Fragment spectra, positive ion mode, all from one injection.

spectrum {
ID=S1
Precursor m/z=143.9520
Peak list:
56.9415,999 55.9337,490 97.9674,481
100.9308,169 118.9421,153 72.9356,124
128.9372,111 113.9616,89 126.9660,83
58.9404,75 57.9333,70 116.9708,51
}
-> Reads as inorganic or metal-containing ion. Confidence 0.80. tR 16.6 min.

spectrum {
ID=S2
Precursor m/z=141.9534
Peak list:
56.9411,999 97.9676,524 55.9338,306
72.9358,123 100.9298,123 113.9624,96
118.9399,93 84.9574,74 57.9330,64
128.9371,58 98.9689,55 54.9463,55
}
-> Reads as inorganic or metal-containing ion. Confidence 0.80. tR 17.2 min.

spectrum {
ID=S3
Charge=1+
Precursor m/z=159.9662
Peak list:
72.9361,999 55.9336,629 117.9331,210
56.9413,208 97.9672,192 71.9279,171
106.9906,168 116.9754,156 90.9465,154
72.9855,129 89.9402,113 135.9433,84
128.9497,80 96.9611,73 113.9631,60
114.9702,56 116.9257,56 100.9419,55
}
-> Reads as inorganic or metal-containing ion. Confidence 0.80. tR 17.3 min.

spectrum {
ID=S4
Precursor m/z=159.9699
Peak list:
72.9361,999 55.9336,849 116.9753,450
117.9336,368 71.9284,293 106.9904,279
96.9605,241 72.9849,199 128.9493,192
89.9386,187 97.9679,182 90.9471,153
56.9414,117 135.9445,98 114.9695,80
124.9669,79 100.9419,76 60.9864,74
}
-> Reads as inorganic or metal-containing ion. Confidence 0.80. tR 17.3 min.

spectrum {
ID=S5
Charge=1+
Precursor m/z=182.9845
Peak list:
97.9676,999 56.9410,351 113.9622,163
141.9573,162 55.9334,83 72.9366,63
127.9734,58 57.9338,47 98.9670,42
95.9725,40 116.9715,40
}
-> Reads as inorganic or metal-containing ion. Confidence 0.80. tR 17.4 min.

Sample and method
Acquired on: impact II
Run type: pooled QC
Study: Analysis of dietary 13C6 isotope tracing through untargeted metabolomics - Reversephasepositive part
Keywords: Kidney
Repository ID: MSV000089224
